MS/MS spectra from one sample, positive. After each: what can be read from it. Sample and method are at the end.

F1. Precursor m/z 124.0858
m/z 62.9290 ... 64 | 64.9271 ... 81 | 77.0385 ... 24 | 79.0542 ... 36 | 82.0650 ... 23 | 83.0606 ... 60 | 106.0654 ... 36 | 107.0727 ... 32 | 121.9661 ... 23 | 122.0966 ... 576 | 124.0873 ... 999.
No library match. No formula scored well. Fragments with one fitting formula: 83.0606 C4H7N2+, 79.0542 C6H7+. Observed at 1510 s.

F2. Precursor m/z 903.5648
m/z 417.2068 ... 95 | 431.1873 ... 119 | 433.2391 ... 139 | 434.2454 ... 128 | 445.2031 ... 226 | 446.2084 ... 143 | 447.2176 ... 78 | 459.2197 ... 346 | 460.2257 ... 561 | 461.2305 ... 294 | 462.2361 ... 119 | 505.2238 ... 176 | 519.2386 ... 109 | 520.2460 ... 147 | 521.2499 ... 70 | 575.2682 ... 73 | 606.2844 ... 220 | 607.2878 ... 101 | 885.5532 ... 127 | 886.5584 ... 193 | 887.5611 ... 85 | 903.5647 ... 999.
Tentative composition C55H75N4O7+. This spectrum alone may not be enough to confirm it. Confidence 0.66. Observed at 1509 s.

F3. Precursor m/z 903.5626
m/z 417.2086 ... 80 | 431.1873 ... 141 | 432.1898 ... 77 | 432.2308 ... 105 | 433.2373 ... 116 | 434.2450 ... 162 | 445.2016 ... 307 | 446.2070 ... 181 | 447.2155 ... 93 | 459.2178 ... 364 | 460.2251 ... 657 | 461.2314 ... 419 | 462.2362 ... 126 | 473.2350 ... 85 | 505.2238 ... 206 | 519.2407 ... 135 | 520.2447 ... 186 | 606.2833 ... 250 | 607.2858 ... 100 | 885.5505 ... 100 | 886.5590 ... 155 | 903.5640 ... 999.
Tentative composition C55H75N4O7+. This spectrum alone may not be enough to confirm it. Confidence 0.66. Observed at 1508 s.

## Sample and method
Source: Pseudo-nitzschia multistriata
Acquired on: Bruker Daltonics maXis series
Preparation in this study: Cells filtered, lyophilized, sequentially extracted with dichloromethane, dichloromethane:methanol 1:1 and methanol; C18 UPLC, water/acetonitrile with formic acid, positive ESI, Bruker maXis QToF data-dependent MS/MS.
Study design: The marine diatom Pseudo-nitzschia multistriata was studied during sexual reproduction. Vegetative monocultures of two opposite mating types were compared with mixed cultures (cross) at three harvest times. Cell extracts were profiled by untargeted LC-MS/MS.
Sample: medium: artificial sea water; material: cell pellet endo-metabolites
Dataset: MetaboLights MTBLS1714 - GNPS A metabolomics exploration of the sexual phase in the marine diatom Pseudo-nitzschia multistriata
Keywords: GNPS Metabolomics MetaboLights
MassIVE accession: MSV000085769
